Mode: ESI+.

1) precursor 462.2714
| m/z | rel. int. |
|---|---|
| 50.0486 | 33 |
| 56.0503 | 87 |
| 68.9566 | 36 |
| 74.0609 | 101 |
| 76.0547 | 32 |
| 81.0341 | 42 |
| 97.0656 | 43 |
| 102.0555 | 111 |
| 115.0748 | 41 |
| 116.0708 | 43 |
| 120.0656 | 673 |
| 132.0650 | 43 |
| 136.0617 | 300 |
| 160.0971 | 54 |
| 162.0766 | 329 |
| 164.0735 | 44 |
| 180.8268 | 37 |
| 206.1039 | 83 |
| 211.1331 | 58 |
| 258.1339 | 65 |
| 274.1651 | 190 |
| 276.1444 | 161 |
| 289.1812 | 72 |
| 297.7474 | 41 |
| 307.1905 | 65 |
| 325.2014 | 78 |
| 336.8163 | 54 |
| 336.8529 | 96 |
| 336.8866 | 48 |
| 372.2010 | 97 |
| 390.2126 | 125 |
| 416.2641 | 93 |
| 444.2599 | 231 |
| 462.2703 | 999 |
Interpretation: Low-mass fragments fit 160.0971 C7H14NO3+, 132.0650 C5H10NO3+, 120.0656 C4H10NO3+, 116.0708 C5H10NO2+, 102.0555 C4H8NO2+, 97.0656 C6H9O+, 81.0341 C5H5O+, 74.0609 C3H8NO+, 56.0503 C3H6N+. No confident formula. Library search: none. Observed at 4.6 min.

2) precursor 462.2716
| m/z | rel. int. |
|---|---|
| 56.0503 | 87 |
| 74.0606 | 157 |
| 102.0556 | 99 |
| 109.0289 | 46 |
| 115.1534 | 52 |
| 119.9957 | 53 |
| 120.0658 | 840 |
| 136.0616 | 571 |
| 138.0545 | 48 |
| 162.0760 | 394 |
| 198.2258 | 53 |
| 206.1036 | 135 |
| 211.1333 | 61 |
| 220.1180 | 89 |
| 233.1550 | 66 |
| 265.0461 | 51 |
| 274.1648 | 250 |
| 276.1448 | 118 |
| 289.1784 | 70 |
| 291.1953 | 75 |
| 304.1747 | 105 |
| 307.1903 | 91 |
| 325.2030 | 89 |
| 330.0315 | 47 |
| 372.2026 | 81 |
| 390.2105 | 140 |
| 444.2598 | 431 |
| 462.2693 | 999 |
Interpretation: Candidate ion formulas, none certain: C22H40NO9+, score 0.66. The first would be C22H39NO9 as [M+H]+. Assuming C22H40NO9+: peaks explained: 444.2598 C22H38NO8+, 372.2026 C18H30NO7+, 325.2030 C18H29O5+, 304.1747 C14H26NO6+, 276.1448 C12H22NO6+, 274.1648 C13H24NO5+, 233.1550 C15H21O2+, 220.1180 C9H18NO5+, 211.1333 C12H19O3+, 206.1036 C8H16NO5+, 162.0760 C6H12NO4+, 138.0545 C7H8NO2+, 136.0616 C4H10NO4+, 120.0658 C4H10NO3+, 109.0289 C6H5O2+, 102.0556 C4H8NO2+, 74.0606 C3H8NO+, 56.0503 C3H6N+. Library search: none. Observed at 4.6 min.

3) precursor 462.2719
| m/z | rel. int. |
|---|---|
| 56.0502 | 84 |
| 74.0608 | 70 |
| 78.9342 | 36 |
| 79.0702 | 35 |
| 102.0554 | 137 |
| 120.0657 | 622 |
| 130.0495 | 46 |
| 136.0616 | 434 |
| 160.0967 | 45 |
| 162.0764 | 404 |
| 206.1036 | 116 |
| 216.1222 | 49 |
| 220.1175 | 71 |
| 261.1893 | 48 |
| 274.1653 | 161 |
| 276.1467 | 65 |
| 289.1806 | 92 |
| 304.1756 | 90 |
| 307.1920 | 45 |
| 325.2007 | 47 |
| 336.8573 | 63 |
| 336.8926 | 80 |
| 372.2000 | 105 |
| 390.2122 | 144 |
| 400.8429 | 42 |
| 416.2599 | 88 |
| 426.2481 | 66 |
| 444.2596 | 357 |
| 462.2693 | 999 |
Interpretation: Candidate ion formulas, none certain: C22H40NO9+, score 0.62. The first would be C22H39NO9 as [M+H]+. Assuming C22H40NO9+: fragments: 444.2596 C22H38NO8+, 426.2481 C22H36NO7+, 390.2122 C18H32NO8+, 325.2007 C18H29O5+, 304.1756 C14H26NO6+, 274.1653 C13H24NO5+, 220.1175 C9H18NO5+, 206.1036 C8H16NO5+, 162.0764 C6H12NO4+, 160.0967 C7H14NO3+, 136.0616 C4H10NO4+, 130.0495 C5H8NO3+, 120.0657 C4H10NO3+, 102.0554 C4H8NO2+, 74.0608 C3H8NO+, 56.0502 C3H6N+. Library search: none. Observed at 4.7 min.

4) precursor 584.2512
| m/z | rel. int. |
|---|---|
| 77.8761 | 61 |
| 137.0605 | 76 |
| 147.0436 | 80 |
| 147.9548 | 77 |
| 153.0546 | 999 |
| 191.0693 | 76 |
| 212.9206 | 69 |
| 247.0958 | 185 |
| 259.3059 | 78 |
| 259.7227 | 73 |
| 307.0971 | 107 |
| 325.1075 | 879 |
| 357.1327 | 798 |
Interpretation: Low-mass fragments fit 137.0605 C8H9O2+. Candidate ion formulas, none certain: C31H38NO10+, score 0.11. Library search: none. Observed at 4.7 min.

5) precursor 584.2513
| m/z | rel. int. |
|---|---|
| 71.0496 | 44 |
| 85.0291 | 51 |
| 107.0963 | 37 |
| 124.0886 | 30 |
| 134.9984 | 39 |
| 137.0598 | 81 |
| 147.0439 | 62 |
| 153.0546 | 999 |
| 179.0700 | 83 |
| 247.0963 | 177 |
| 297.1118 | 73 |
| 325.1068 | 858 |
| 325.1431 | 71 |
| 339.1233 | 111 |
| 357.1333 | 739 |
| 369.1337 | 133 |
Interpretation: Low-mass fragments fit 85.0291 C4H5O2+. Candidate ion formulas, none certain: C31H38NO10+, score 0.12. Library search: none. Observed at 4.8 min.

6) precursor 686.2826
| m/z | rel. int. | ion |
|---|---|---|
| 111.0447 | 39 |  |
| 111.8785 | 41 |  |
| 133.0467 | 45 |  |
| 137.0598 | 66 | C8H9O2+ |
| 153.0547 | 833 | C8H9O3+ |
| 161.0599 | 146 | C10H9O2+ |
| 167.0703 | 531 | C9H11O3+ |
| 175.0753 | 110 | C11H11O2+ |
| 179.0694 | 61 |  |
| 187.0753 | 184 | C12H11O2+ |
| 191.0704 | 73 | C11H11O3+ |
| 207.0643 | 51 |  |
| 216.0773 | 52 |  |
| 247.0970 | 61 | C14H15O4+ |
| 281.1176 | 61 | C18H17O3+ |
| 307.0956 | 231 | C19H15O4+ |
| 309.1118 | 145 | C19H17O4+ |
| 311.1256 | 47 |  |
| 319.0942 | 88 |  |
| 321.1130 | 72 | C20H17O4+ |
| 325.1073 | 447 | C19H17O5+ |
| 336.8403 | 104 |  |
| 336.8745 | 79 |  |
| 339.1227 | 999 | C20H19O5+ |
| 341.1376 | 405 | C20H21O5+ |
| 351.1226 | 208 | C21H19O5+ |
| 353.1390 | 188 | C21H21O5+ |
| 357.1327 | 395 | C20H21O6+ |
| 369.1309 | 82 |  |
| 387.1433 | 52 | C21H23O7+ |
| 418.4519 | 51 |  |
Interpretation: Likely formula C35H40O13 ([M+NH4]+, ion C35H44NO13+). Confidence 0.85. Observed at 4.8 min.
Possible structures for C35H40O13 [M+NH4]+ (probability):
- COc1cc(C(OC(C)=O)C(CO)Oc2c(OC)cc(C3Oc4c(OC)cc(C=CCO)cc4C3CO)cc2OC)ccc1OC(C)=O (in silico) 0.14
- COc1cc(C2OC(c3cc(OC)c(OC(CO)C(OC(C)=O)c4ccc(OC(C)=O)c(OC)c4)c(OC)c3)C3COCC23)ccc1O 0.07
- not listed 0.79

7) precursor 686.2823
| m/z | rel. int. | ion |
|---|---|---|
| 73.9766 | 36 |  |
| 78.9936 | 40 |  |
| 85.0825 | 30 |  |
| 94.9086 | 39 |  |
| 103.8696 | 37 |  |
| 111.0446 | 34 |  |
| 125.0608 | 40 |  |
| 128.8985 | 35 |  |
| 147.0441 | 48 | C9H7O2+ |
| 153.0547 | 960 | C8H9O3+ |
| 161.0599 | 114 | C10H9O2+ |
| 167.0702 | 433 | C9H11O3+ |
| 175.0754 | 117 | C11H11O2+ |
| 179.0700 | 54 | C10H11O3+ |
| 186.9573 | 38 |  |
| 187.0753 | 160 | C12H11O2+ |
| 191.0707 | 83 | C11H11O3+ |
| 200.0428 | 41 |  |
| 207.0635 | 43 |  |
| 247.0964 | 88 | C14H15O4+ |
| 297.1127 | 56 | C18H17O4+ |
| 307.0952 | 253 |  |
| 309.1121 | 144 | C19H17O4+ |
| 319.0967 | 96 | C20H15O4+ |
| 321.1124 | 83 | C20H17O4+ |
| 323.1245 | 39 |  |
| 325.1073 | 513 | C19H17O5+ |
| 339.1227 | 999 | C20H19O5+ |
| 341.1379 | 387 | C20H21O5+ |
| 351.1217 | 214 | C21H19O5+ |
| 353.1377 | 78 | C21H21O5+ |
| 357.1328 | 568 | C20H21O6+ |
| 369.1320 | 107 |  |
| 387.1417 | 63 |  |
| 399.2888 | 45 | C26H39O3+ |
Interpretation: Likely formula C35H40O13 ([M+NH4]+, ion C35H44NO13+). Confidence 0.86. Observed at 4.8 min.
Possible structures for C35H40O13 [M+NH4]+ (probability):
- COc1cc(C(OC(C)=O)C(CO)Oc2c(OC)cc(C3Oc4c(OC)cc(C=CCO)cc4C3CO)cc2OC)ccc1OC(C)=O (in silico) 0.14
- COc1cc(C2OC(c3cc(OC)c(OC(CO)C(OC(C)=O)c4ccc(OC(C)=O)c(OC)c4)c(OC)c3)C3COCC23)ccc1O 0.07
- not listed 0.79

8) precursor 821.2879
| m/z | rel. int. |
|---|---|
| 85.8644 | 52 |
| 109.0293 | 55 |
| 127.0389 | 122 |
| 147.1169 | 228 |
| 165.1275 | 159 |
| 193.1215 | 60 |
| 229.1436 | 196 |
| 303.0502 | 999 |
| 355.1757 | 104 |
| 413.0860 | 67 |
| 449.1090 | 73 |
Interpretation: Low-mass fragments fit 147.1169 C11H15+, 109.0293 C6H5O2+. No confident formula. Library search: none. Observed at 4.8 min.

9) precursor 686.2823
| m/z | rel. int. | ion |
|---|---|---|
| 69.9789 | 60 |  |
| 89.9658 | 54 |  |
| 92.8766 | 65 |  |
| 97.0084 | 61 |  |
| 153.0544 | 999 | C8H9O3+ |
| 161.0595 | 71 | C10H9O2+ |
| 164.9428 | 59 |  |
| 167.0706 | 175 | C9H11O3+ |
| 175.0767 | 69 | C11H11O2+ |
| 193.9319 | 65 |  |
| 247.0973 | 109 | C14H15O4+ |
| 280.0504 | 86 | C5H14NO12+ |
| 292.2782 | 64 |  |
| 325.1070 | 687 | C19H17O5+ |
| 339.1227 | 356 | C20H19O5+ |
| 357.1331 | 623 | C20H21O6+ |
| 369.1357 | 88 | C21H21O6+ |
Interpretation: Likely formula C35H40O13 ([M+NH4]+, ion C35H44NO13+). Confidence 0.87. Observed at 4.8 min.
Possible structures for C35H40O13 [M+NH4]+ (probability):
- COc1cc(C(OC(C)=O)C(CO)Oc2c(OC)cc(C3Oc4c(OC)cc(C=CCO)cc4C3CO)cc2OC)ccc1OC(C)=O (in silico) 0.14
- COc1cc(C2OC(c3cc(OC)c(OC(CO)C(OC(C)=O)c4ccc(OC(C)=O)c(OC)c4)c(OC)c3)C3COCC23)ccc1O 0.07
- not listed 0.79

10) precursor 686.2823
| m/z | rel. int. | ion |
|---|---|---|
| 123.1648 | 28 |  |
| 147.0436 | 30 |  |
| 153.0546 | 997 | C8H9O3+ |
| 167.0703 | 42 | C9H11O3+ |
| 179.0706 | 51 | C10H11O3+ |
| 209.0811 | 33 |  |
| 216.0791 | 31 |  |
| 247.0975 | 133 | C14H15O4+ |
| 290.2574 | 41 |  |
| 297.1127 | 55 | C18H17O4+ |
| 307.0975 | 33 |  |
| 308.2658 | 41 |  |
| 325.1068 | 999 | C19H17O5+ |
| 327.1235 | 44 | C19H19O5+ |
| 339.1229 | 110 | C20H19O5+ |
| 341.1430 | 42 |  |
| 355.1184 | 36 |  |
| 357.1330 | 897 | C20H21O6+ |
| 369.1345 | 105 | C21H21O6+ |
| 377.9795 | 30 |  |
| 387.1452 | 77 | C21H23O7+ |
| 439.9900 | 26 |  |
Interpretation: Likely formula C35H40O13 ([M+NH4]+, ion C35H44NO13+). Confidence 0.89. Observed at 4.8 min.
Possible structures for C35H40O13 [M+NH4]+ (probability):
- COc1cc(C(OC(C)=O)C(CO)Oc2c(OC)cc(C3Oc4c(OC)cc(C=CCO)cc4C3CO)cc2OC)ccc1OC(C)=O (in silico) 0.14
- COc1cc(C2OC(c3cc(OC)c(OC(CO)C(OC(C)=O)c4ccc(OC(C)=O)c(OC)c4)c(OC)c3)C3COCC23)ccc1O 0.07
- not listed 0.79

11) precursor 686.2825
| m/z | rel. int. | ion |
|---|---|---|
| 111.0443 | 30 |  |
| 116.0043 | 11 |  |
| 120.0654 | 22 |  |
| 125.0598 | 26 |  |
| 137.0599 | 12 |  |
| 147.0441 | 31 |  |
| 151.0752 | 16 |  |
| 153.0546 | 999 | C8H9O3+ |
| 161.0603 | 12 |  |
| 167.0701 | 22 |  |
| 179.0699 | 39 |  |
| 187.0743 | 12 |  |
| 205.0869 | 21 |  |
| 209.0801 | 12 |  |
| 216.0780 | 36 |  |
| 247.0967 | 126 | C14H15O4+ |
| 297.1131 | 73 | C18H17O4+ |
| 307.0963 | 48 | C19H15O4+ |
| 325.1068 | 812 | C19H17O5+ |
| 327.1217 | 22 |  |
| 329.1374 | 21 |  |
| 337.1075 | 18 |  |
| 339.1222 | 97 | C20H19O5+ |
| 341.1387 | 26 |  |
| 355.1171 | 15 |  |
| 357.1331 | 879 | C20H21O6+ |
| 369.1342 | 109 | C21H21O6+ |
| 387.1440 | 72 | C21H23O7+ |
| 517.1877 | 14 |  |
Interpretation: Likely formula C35H40O13 ([M+NH4]+, ion C35H44NO13+). Confidence 0.89. Observed at 4.8 min.
Possible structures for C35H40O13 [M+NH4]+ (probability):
- COc1cc(C(OC(C)=O)C(CO)Oc2c(OC)cc(C3Oc4c(OC)cc(C=CCO)cc4C3CO)cc2OC)ccc1OC(C)=O (in silico) 0.14
- COc1cc(C2OC(c3cc(OC)c(OC(CO)C(OC(C)=O)c4ccc(OC(C)=O)c(OC)c4)c(OC)c3)C3COCC23)ccc1O 0.07
- not listed 0.79

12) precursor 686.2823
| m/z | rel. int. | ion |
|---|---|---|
| 110.0370 | 11 |  |
| 111.0443 | 18 |  |
| 120.0656 | 29 |  |
| 121.0289 | 10 |  |
| 125.0595 | 19 |  |
| 137.0601 | 19 |  |
| 147.0443 | 35 |  |
| 151.0760 | 13 |  |
| 153.0546 | 999 | C8H9O3+ |
| 167.0704 | 29 |  |
| 179.0704 | 31 |  |
| 187.0759 | 12 |  |
| 209.0815 | 15 |  |
| 216.0783 | 34 |  |
| 229.0871 | 13 |  |
| 233.0807 | 11 |  |
| 247.0960 | 125 | C14H15O4+ |
| 251.1061 | 19 |  |
| 269.1192 | 16 |  |
| 279.1021 | 11 |  |
| 282.0930 | 10 |  |
| 295.0984 | 12 |  |
| 297.1109 | 53 |  |
| 307.0970 | 44 | C19H15O4+ |
| 325.1069 | 851 | C19H17O5+ |
| 327.1237 | 33 |  |
| 337.1064 | 18 |  |
| 339.1224 | 103 | C20H19O5+ |
| 340.1312 | 16 |  |
| 341.1387 | 19 |  |
| 355.1177 | 25 |  |
| 357.1330 | 939 | C20H21O6+ |
| 369.1326 | 111 | C21H21O6+ |
| 370.1402 | 13 |  |
| 387.1429 | 80 | C21H23O7+ |
| 517.1888 | 14 |  |
Interpretation: Likely formula C35H40O13 ([M+NH4]+, ion C35H44NO13+). Confidence 0.89. Observed at 4.9 min.
Possible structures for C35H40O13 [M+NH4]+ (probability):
- COc1cc(C(OC(C)=O)C(CO)Oc2c(OC)cc(C3Oc4c(OC)cc(C=CCO)cc4C3CO)cc2OC)ccc1OC(C)=O (in silico) 0.14
- COc1cc(C2OC(c3cc(OC)c(OC(CO)C(OC(C)=O)c4ccc(OC(C)=O)c(OC)c4)c(OC)c3)C3COCC23)ccc1O 0.07
- not listed 0.79

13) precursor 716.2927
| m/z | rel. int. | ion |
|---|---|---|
| 149.0598 | 55 | C9H9O2+ |
| 153.0546 | 999 | C8H9O3+ |
| 161.0602 | 45 | C10H9O2+ |
| 167.0701 | 92 | C9H11O3+ |
| 177.0545 | 92 | C10H9O3+ |
| 181.0866 | 50 | C10H13O3+ |
| 191.0706 | 48 | C11H11O3+ |
| 209.0809 | 311 | C11H13O4+ |
| 216.0781 | 66 |  |
| 223.8878 | 31 |  |
| 247.0968 | 135 | C14H15O4+ |
| 261.0560 | 39 |  |
| 297.1125 | 40 |  |
| 307.0959 | 94 | C19H15O4+ |
| 325.1073 | 866 | C19H17O5+ |
| 327.1234 | 37 |  |
| 339.1242 | 209 | C20H19O5+ |
| 341.1393 | 69 | C20H21O5+ |
| 357.1334 | 799 | C20H21O6+ |
| 369.1344 | 99 | C21H21O6+ |
| 387.1447 | 51 | C21H23O7+ |
Interpretation: Likely formula C36H42O14 ([M+NH4]+, ion C36H46NO14+). A better scan would help confirm this. Confidence 0.79. Observed at 4.9 min.

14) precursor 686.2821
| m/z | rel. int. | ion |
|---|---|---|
| 93.0343 | 15 |  |
| 111.0446 | 28 |  |
| 120.0657 | 35 |  |
| 125.0599 | 26 |  |
| 137.0598 | 26 |  |
| 147.0440 | 29 |  |
| 151.0755 | 22 |  |
| 153.0546 | 999 | C8H9O3+ |
| 167.0704 | 40 |  |
| 175.0756 | 15 |  |
| 177.0545 | 16 |  |
| 179.0699 | 22 |  |
| 187.0753 | 14 |  |
| 205.0856 | 14 |  |
| 209.0803 | 17 |  |
| 216.0775 | 36 |  |
| 235.0971 | 31 |  |
| 247.0964 | 118 | C14H15O4+ |
| 297.1125 | 39 |  |
| 307.0962 | 45 | C19H15O4+ |
| 311.1256 | 15 |  |
| 325.1070 | 869 | C19H17O5+ |
| 326.1176 | 15 |  |
| 327.1229 | 31 |  |
| 337.1080 | 20 |  |
| 339.1219 | 94 | C20H19O5+ |
| 340.1297 | 24 |  |
| 341.1389 | 28 |  |
| 353.3557 | 13 |  |
| 355.1165 | 25 |  |
| 357.1328 | 980 | C20H21O6+ |
| 357.9984 | 16 |  |
| 369.1334 | 87 | C21H21O6+ |
| 387.1427 | 78 | C21H23O7+ |
| 517.1886 | 15 |  |
| 620.7231 | 14 |  |
Interpretation: Likely formula C35H40O13 ([M+NH4]+, ion C35H44NO13+). Confidence 0.88. Observed at 4.9 min.
Possible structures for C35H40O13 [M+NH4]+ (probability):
- COc1cc(C(OC(C)=O)C(CO)Oc2c(OC)cc(C3Oc4c(OC)cc(C=CCO)cc4C3CO)cc2OC)ccc1OC(C)=O (in silico) 0.14
- COc1cc(C2OC(c3cc(OC)c(OC(CO)C(OC(C)=O)c4ccc(OC(C)=O)c(OC)c4)c(OC)c3)C3COCC23)ccc1O 0.07
- not listed 0.79

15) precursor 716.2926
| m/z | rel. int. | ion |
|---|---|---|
| 111.0443 | 45 | C6H7O2+ |
| 117.0941 | 28 |  |
| 125.0597 | 37 |  |
| 137.0603 | 36 |  |
| 153.0547 | 932 | C8H9O3+ |
| 167.0702 | 58 | C9H11O3+ |
| 177.0550 | 94 | C10H9O3+ |
| 181.0861 | 58 | C10H13O3+ |
| 191.0692 | 54 |  |
| 209.0807 | 364 | C11H13O4+ |
| 216.0762 | 40 |  |
| 219.1011 | 35 |  |
| 244.0915 | 38 |  |
| 247.0969 | 132 | C14H15O4+ |
| 255.9884 | 31 |  |
| 297.1137 | 52 | C18H17O4+ |
| 307.0968 | 69 | C19H15O4+ |
| 308.2688 | 36 |  |
| 325.1069 | 885 | C19H17O5+ |
| 339.1233 | 149 | C20H19O5+ |
| 340.1263 | 48 |  |
| 341.1360 | 50 |  |
| 351.1222 | 39 |  |
| 355.1154 | 50 |  |
| 357.1329 | 999 | C20H21O6+ |
| 369.1311 | 92 |  |
| 379.8987 | 32 |  |
| 387.1433 | 85 | C21H23O7+ |
| 464.4411 | 36 |  |
Interpretation: Likely formula C36H42O14 ([M+NH4]+, ion C36H46NO14+). A better scan would help confirm this. Confidence 0.81. Observed at 4.9 min.

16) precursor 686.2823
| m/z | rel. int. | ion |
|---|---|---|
| 111.0443 | 35 |  |
| 119.0499 | 16 |  |
| 120.0657 | 27 |  |
| 125.0597 | 23 |  |
| 137.0596 | 22 |  |
| 147.0442 | 25 |  |
| 151.0756 | 19 |  |
| 153.0546 | 999 | C8H9O3+ |
| 161.0599 | 15 |  |
| 167.0705 | 31 |  |
| 177.0543 | 14 |  |
| 179.0701 | 36 |  |
| 209.0792 | 14 |  |
| 216.0780 | 34 |  |
| 229.0861 | 15 |  |
| 235.0966 | 18 |  |
| 247.0965 | 118 | C14H15O4+ |
| 269.1153 | 13 |  |
| 294.0861 | 12 |  |
| 297.1120 | 49 | C18H17O4+ |
| 307.0962 | 50 | C19H15O4+ |
| 325.1070 | 928 | C19H17O5+ |
| 326.1126 | 14 |  |
| 327.1219 | 29 |  |
| 327.9692 | 13 |  |
| 334.0593 | 11 |  |
| 337.1077 | 27 |  |
| 339.1228 | 107 | C20H19O5+ |
| 341.1383 | 35 |  |
| 355.1169 | 23 |  |
| 357.1331 | 999 | C20H21O6+ |
| 369.1325 | 101 | C21H21O6+ |
| 370.1422 | 18 |  |
| 387.1433 | 107 | C21H23O7+ |
| 388.1533 | 14 |  |
| 674.1342 | 12 |  |
Interpretation: Likely formula C35H40O13 ([M+NH4]+, ion C35H44NO13+). Confidence 0.89. Observed at 4.9 min.
Possible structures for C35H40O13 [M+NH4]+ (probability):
- COc1cc(C(OC(C)=O)C(CO)Oc2c(OC)cc(C3Oc4c(OC)cc(C=CCO)cc4C3CO)cc2OC)ccc1OC(C)=O (in silico) 0.14
- COc1cc(C2OC(c3cc(OC)c(OC(CO)C(OC(C)=O)c4ccc(OC(C)=O)c(OC)c4)c(OC)c3)C3COCC23)ccc1O 0.07
- not listed 0.79

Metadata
Organism: Lathyrus latifolius
MS platform: Orbitrap Fusion
Setting: botanical garden, adult live plants
Data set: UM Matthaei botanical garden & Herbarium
